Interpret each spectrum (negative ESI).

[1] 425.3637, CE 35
407.3528 = 100 C26H47O3- (H2O lost)
363.3632 = 42 C25H47O- (CH2O3 lost)
408.3564 = 28
364.3666 = 12
407.2816 = 3
Assignment: Ion C26H49O4-, likely [M-H]- of C26H50O4; structure open. Class: Fatty Acyls.
Candidates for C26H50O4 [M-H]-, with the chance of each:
- Hexacosanedioate, O=C(O)CCCCCCCCCCCCCCCCCCCCCCCCC(=O)O, p=0.30
- 2,2-bis(6-methylheptyl)decanedioic acid, CC(C)CCCCCC(CCCCCCCC(=O)O)(CCCCCC(C)C)C(=O)O, p=0.03
- something else, p=0.67

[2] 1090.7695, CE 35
742.5382 = 100 C41H77NO8P-
743.5416 = 20
1031.6938 = 5 C59H100O12P- (C3H9N lost)
333.2069 = 5 C20H29O4-
1032.6951 = 1
480.3094 = 1
938.6490 = 1
Assignment: A weak lead: PS 54:6, C60H106NO10P, [M+CH3COO]-.

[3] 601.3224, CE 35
431.2283 = 100 C21H35O9-
432.2317 = 14
583.3101 = 8
187.0981 = 8 C9H15O4-
261.1345 = 6 C12H21O6-
284.2680 = 4
465.2108 = 4
420.2600 = 3
426.2317 = 3
241.0120 = 3
283.2643 = 3
315.0487 = 3
557.3116 = 3
413.2171 = 2
445.2443 = 2
243.1236 = 2
419.2564 = 2
316.0518 = 2
558.2263 = 1
303.2328 = 1
425.3272 = 1
223.0009 = 1
421.2629 = 1
426.1934 = 1
Assignment: Ion formula probably C30H49O12-.

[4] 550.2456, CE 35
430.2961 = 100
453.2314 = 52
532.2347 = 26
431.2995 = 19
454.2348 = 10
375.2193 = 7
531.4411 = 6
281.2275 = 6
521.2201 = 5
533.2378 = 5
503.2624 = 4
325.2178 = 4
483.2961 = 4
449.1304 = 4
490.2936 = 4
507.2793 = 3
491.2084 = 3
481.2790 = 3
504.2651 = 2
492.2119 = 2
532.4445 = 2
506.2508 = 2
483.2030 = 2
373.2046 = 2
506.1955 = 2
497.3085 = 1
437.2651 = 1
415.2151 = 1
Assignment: Ion formula probably C26H41NNaO8S-. This ion alone may not settle the call.

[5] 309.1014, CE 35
178.9659 = 100 C4H3O6S-
90.9867 = 36 C2H3O2S-
227.1292 = 5 C12H19O4- (H2O3S lost)
179.9695 = 2
Assignment: Ion formula probably C12H21O7S-.
Candidates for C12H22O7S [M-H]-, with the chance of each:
- 2-octan-3-yloxysulfonylbutanedioic acid, CCCCCC(CC)OS(=O)(=O)C(CC(=O)O)C(=O)O, p=0.07
- 2-(2-ethylhexoxysulfonyl)butanedioic acid, CCCCC(CC)COS(=O)(=O)C(CC(=O)O)C(=O)O, p=0.04
- something else, p=0.89

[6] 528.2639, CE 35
448.3063 = 100 C26H42NO5- (SO3 lost)
430.2958 = 45 C26H40NO4- (H2O4S lost)
302.2203 = 44
303.2340 = 27
478.2935 = 22
449.3095 = 20
484.2736 = 20 C25H42NO6S- (CO2 lost)
301.2170 = 18 C20H29O2-
447.2942 = 12
258.2306 = 9
431.2990 = 8
467.2970 = 6
453.2310 = 5 C24H37O6S- (C2H5NO2 lost)
257.2273 = 5 C19H29-
446.2912 = 5 C26H40NO5- (H2O3S lost)
304.2365 = 4
479.2971 = 4
485.2785 = 3
224.0693 = 3
528.2716 = 3
509.3473 = 2
470.2575 = 2
312.1030 = 2
314.0091 = 2
292.8924 = 2
471.1127 = 2
468.3012 = 2
298.0879 = 2
Assignment: Ion C26H42NO8S-, likely [M-H]- of C26H43NO8S; structure open. Class: Steroids and steroid derivatives.
Candidates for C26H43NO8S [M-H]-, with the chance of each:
- CC(CCC(=O)NCC(=O)O)C1CCC2C3C(O)CC4CC(OS(=O)(=O)O)CCC4(C)C3CCC12C, p=0.20
- glycochenodeoxycholic acid 7-sulfate, CC(CCC(=O)NCC(=O)O)C1CCC2C3C(OS(=O)(=O)O)CC4CC(O)CCC4(C)C3CCC12C, p=0.07
- something else, p=0.73

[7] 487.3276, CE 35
469.3165 = 100 C26H45O7- (H2O lost)
279.2333 = 89 C18H31O2-
280.2365 = 45
224.0698 = 35 C11H12O5-•
427.2002 = 26
311.2595 = 23 C19H35O3-
470.3206 = 20
443.3160 = 12
399.2305 = 12
443.2802 = 9
168.0437 = 8
367.1582 = 8
419.2419 = 8
419.3161 = 7
425.3413 = 6
419.2797 = 6 C25H39O5- (CH8O3 lost)
369.3005 = 6 C22H41O4-
225.0736 = 5
468.3041 = 5
469.0367 = 5
157.0147 = 5 C6H5O5-
443.3528 = 5
312.2630 = 4
428.2033 = 4
360.2647 = 4
311.2944 = 4
277.2175 = 4
412.2162 = 4
Assignment: Ion formula probably C26H47O8-.

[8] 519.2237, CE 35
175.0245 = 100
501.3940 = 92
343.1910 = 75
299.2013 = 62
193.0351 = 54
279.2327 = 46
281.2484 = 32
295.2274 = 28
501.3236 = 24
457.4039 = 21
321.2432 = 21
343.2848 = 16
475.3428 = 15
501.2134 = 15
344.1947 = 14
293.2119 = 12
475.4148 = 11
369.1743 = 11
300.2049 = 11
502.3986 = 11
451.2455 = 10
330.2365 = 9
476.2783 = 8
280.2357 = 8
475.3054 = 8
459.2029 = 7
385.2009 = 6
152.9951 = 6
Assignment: Ion C27H35O10-, likely [M-H]- of C27H36O10; structure open.
